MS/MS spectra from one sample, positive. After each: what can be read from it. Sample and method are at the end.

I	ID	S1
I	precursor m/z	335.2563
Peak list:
- 79.054 / 493 <C6H7+>
- 81.074 / 999
- 89.060 / 392
- 91.054 / 132 <C7H7+>
- 93.071 / 401 <C7H9+>
- 95.088 / 676
- 105.070 / 142 <C8H9+>
- 123.118 / 154 <C9H15+>
Call: Ion formula C21H35O3+; adduct and structure open. May be an in-source fragment. (p = 1.00). tR 8.0 min.

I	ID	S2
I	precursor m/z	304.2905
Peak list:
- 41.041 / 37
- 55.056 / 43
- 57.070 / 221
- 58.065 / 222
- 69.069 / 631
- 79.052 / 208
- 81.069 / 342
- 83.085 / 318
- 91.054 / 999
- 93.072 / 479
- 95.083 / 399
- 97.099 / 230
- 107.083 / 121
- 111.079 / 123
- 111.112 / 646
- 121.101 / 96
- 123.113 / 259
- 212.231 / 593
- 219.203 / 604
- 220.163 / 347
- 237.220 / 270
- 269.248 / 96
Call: Fragments with one fitting formula: 93.072 C7H9+, 83.085 C6H11+, 69.069 C5H9+, 58.065 C3H8N+, 57.070 C4H9+. tR 8.0 min.

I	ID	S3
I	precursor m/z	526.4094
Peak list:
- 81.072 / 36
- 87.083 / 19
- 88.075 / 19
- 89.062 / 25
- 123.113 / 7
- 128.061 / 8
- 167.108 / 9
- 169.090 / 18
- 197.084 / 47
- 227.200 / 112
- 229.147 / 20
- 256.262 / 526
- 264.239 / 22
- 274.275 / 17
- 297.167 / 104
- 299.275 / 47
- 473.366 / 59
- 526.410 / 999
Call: Tentative formulas, best first: C30H56NO6+ (score 0.47, explains 73%). tR 7.5 min.

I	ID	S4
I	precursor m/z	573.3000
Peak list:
- 69.071 / 50 <C5H9+>
- 71.086 / 12
- 81.071 / 26
- 89.061 / 41 <C4H9O2+>
- 95.087 / 42 <C7H11+>
- 109.102 / 18
- 111.122 / 12
- 173.077 / 15
- 257.254 / 28
- 313.276 / 999 <C19H37O3+>
- 320.261 / 41
- 374.250 / 34
Call: Likely the lipid LPI 16:0 (C25H49O12P, [M+H]+). (p = 0.71). tR 8.2 min.

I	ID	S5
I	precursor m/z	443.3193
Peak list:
- 55.056 / 70
- 69.073 / 117
- 81.073 / 127
- 93.071 / 250 <C7H9+>
- 95.086 / 138 <C7H11+>
- 107.091 / 73
- 119.086 / 77 <C9H11+>
- 121.102 / 78 <C9H13+>
- 133.104 / 136
- 173.098 / 124 <C12H13O+>
- 191.106 / 130 <C12H15O2+>
- 199.119 / 100
- 233.118 / 72 <C14H17O3+>
- 265.158 / 192
- 283.172 / 357 <C19H23O2+>
- 319.188 / 84 <C19H27O4+>
- 325.221 / 128
- 337.213 / 87
- 407.298 / 595 <C28H39O2+>
- 425.308 / 999 <C28H41O3+>
- 425.338 / 97
- 425.362 / 146
Call: Best ion formula, uncertain: C28H43O4+. (p = 0.56). tR 7.9 min.
Chance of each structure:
  ergosta-4,7,22-trien-3beta,9alpha,14beta-trihydroxyl-6-one, CC(C)C(C)C=CC(C)C1CCC2(O)C3=CC(=O)C4=CC(O)CCC4(C)C3(O)CCC12C as [M+H]+ 10%
  CC(C)C(C)C=CC(C)C1CCC2(O)C3=CC(=O)C4(O)CC(O)CCC4(C)C3(O)CCC12C as [M+H-H2O]+ 4%
  not listed 86%

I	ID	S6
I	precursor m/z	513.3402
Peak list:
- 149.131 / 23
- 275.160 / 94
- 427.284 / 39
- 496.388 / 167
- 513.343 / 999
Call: Ion formula C26H50NaO8+; adduct and structure open. This ion alone may not settle the call. tR 7.5 min.

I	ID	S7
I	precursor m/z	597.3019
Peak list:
- 67.055 / 32
- 69.071 / 16
- 80.051 / 65
- 95.085 / 47 <C7H11+>
- 109.106 / 30
- 119.088 / 42
- 123.084 / 11
- 301.142 / 17
- 311.250 / 17
- 319.228 / 137 <C20H31O3+>
- 337.274 / 999 <C21H37O3+>
- 346.261 / 126
Call: Likely the lipid LPI 18:2 (C27H49O12P, [M+H]+). (p = 0.70). tR 7.8 min.

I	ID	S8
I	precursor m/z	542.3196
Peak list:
- 67.057 / 21
- 81.072 / 82 <C6H9+>
- 95.083 / 20
- 104.107 / 237 <C5H14NO+>
- 109.108 / 11
- 133.082 / 64
- 143.107 / 36
- 146.980 / 49
- 279.232 / 119
- 371.241 / 78
- 483.249 / 999 <C23H41NaO7P+>
- 507.373 / 149
- 507.403 / 240
- 525.405 / 186
Call: C26H50NNaO7P+; most likely C26H50NO7P as [M+Na]+. No structure assigned. Likely class: Glycerophospholipids. (p = 0.91). tR 7.8 min.

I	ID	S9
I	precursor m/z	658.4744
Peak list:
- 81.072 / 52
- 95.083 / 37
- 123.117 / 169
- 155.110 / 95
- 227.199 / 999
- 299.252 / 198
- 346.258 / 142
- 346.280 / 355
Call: Fragments with one fitting formula: 123.117 C9H15+, 81.072 C6H9+. tR 7.5 min.

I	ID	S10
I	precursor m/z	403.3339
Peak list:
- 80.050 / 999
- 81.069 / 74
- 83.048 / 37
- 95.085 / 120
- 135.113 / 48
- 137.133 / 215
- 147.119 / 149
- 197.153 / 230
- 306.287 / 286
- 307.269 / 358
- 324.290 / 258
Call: Fragments with one fitting formula: 137.133 C10H17+, 80.050 C5H6N+. tR 7.7 min.

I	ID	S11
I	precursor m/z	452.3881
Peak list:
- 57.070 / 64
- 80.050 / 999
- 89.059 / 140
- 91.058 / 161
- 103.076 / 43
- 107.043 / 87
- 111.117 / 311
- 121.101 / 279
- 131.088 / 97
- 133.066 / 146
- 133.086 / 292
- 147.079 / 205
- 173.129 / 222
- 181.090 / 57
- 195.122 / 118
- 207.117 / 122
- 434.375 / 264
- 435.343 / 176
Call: Losses from the precursor: H2O to 434.375. Fragments with one fitting formula: 111.117 C8H15+, 89.059 C4H9O2+, 80.050 C5H6N+, 57.070 C4H9+. tR 7.9 min.

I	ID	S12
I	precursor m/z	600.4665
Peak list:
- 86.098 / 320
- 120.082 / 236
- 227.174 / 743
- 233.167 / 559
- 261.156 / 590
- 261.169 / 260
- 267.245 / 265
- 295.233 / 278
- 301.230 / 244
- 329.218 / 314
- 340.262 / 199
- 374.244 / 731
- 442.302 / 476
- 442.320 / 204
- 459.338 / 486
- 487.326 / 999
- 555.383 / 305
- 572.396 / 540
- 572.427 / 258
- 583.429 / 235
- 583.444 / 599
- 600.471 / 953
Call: Losses from the precursor: NH3 to 583.444. Fragments with one fitting formula: 86.098 C5H12N+. Commonly read as 86.098 (leucine or isoleucine immonium), though other structures fit. tR 7.5 min.

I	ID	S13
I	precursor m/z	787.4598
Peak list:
- 105.072 / 91 <C8H9+>
- 191.107 / 123 <C12H15O2+>
- 297.235 / 51
- 492.252 / 66
- 787.461 / 999 <precursor>
Call: C39H72KO13+; most likely C39H72O13 as [M+K]+. No structure assigned. This ion alone may not settle the call. (p = 0.71). tR 7.5 min.

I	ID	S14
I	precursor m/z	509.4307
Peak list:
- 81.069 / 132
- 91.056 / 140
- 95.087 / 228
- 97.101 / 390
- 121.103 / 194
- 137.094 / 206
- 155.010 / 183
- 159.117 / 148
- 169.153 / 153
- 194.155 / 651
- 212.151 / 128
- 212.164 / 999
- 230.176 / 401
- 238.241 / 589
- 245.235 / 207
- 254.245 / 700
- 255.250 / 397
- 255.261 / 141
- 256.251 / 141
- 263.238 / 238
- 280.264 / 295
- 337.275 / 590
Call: Fragments with one fitting formula: 97.101 C7H13+, 95.087 C7H11+. tR 8.2 min.

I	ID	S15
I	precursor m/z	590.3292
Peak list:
- 57.070 / 17
- 81.070 / 22
- 89.061 / 19
- 121.099 / 11
- 135.125 / 17
- 173.083 / 26
- 184.067 / 14
- 227.135 / 23
- 261.228 / 12
- 291.241 / 55
- 313.274 / 999 <C19H37O3+>
- 373.190 / 34
- 555.286 / 47
- 572.420 / 24
- 573.264 / 60
- 573.300 / 155 <C25H50O12P+>
- 573.358 / 36
- 573.395 / 12
Call: Best ion formula, uncertain: C25H53NO12P+. This ion alone may not settle the call. (p = 0.68). tR 8.2 min.

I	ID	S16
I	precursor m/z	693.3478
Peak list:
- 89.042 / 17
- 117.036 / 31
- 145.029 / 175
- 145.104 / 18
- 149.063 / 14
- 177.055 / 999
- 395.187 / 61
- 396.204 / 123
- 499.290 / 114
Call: Tentative formulas, best first: C33H57O13S+ (score 0.12, explains 100%). tR 7.5 min.

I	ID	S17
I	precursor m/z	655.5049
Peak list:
- 84.082 / 60 <C5H10N+>
- 129.105 / 62
- 163.077 / 84 <C10H11O2+>
- 177.083 / 88
- 233.110 / 101
- 251.115 / 104
- 338.206 / 40
- 469.326 / 143
- 638.480 / 999 <C33H68NO10+>
Call: Best ion formula, uncertain: C33H71N2O10+. This ion alone may not settle the call. (p = 0.59). tR 7.9 min.

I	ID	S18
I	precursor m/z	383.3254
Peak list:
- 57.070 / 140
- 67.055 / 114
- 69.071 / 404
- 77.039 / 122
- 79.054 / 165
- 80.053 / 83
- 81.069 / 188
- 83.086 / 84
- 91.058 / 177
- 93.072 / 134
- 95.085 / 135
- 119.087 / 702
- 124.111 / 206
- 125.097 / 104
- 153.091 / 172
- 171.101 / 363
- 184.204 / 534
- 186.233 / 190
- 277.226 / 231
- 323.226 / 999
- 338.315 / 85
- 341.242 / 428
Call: Fragments with one fitting formula: 83.086 C6H11+, 77.039 C6H5+, 69.071 C5H9+, 67.055 C5H7+, 57.070 C4H9+. tR 8.1 min.

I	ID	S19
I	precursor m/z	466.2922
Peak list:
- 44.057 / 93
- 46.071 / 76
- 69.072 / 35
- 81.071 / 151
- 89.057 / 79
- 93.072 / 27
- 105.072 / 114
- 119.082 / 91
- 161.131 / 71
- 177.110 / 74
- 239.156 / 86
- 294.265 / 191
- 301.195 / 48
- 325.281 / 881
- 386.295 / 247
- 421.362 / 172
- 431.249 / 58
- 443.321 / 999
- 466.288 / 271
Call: Ion formula C22H45NO7P+; adduct and structure open. A better scan would help confirm this. tR 7.9 min.

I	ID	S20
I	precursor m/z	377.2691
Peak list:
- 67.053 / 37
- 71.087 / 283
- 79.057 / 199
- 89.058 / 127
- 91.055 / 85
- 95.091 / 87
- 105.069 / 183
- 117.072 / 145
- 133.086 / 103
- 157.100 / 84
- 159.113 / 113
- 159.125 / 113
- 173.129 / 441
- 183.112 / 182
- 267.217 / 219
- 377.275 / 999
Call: Fragments with one fitting formula: 91.055 C7H7+, 71.087 C5H11+. Commonly read as 91.055 (benzyl or tropylium), though other structures fit. tR 7.9 min.

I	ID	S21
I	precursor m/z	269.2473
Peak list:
- 55.055 / 633 <C4H7+>
- 57.072 / 356
- 67.055 / 193 <C5H7+>
- 69.070 / 583 <C5H9+>
- 79.056 / 814 <C6H7+>
- 81.071 / 499 <C6H9+>
- 83.086 / 777 <C6H11+>
- 88.079 / 241
- 91.054 / 243 <C7H7+>
- 93.070 / 432 <C7H9+>
- 95.086 / 542 <C7H11+>
- 97.064 / 462 <C6H9O+>
- 97.101 / 210 <C7H13+>
- 107.088 / 860
- 109.101 / 424 <C8H13+>
- 121.099 / 939
- 125.092 / 239
- 135.117 / 347 <C10H15+>
- 149.128 / 364
- 219.215 / 412
- 228.231 / 999
- 237.224 / 494
Call: Ion formula C17H33O2+; adduct and structure open. (p = 1.00). tR 8.0 min.

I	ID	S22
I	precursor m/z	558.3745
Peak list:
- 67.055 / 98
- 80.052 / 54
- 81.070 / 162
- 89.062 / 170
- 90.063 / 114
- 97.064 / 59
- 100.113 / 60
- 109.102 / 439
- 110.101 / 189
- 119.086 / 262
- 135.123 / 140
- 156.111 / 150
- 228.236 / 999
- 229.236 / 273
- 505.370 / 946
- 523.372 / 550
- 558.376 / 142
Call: Fragments with one fitting formula: 109.102 C8H13+, 100.113 C6H14N+, 67.055 C5H7+. tR 8.0 min.

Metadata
Source given for the study: unidentified soil organisms
MS platform: TripleTOF 5600
Study design: Untargeted metabolomics of soil samples was used to study how soil metabolites change under different nitrogen deposition conditions.
Method: positive mode, TripleTOF 5600
Material: soil
Study: Nitrogen deposition soil samples
Repository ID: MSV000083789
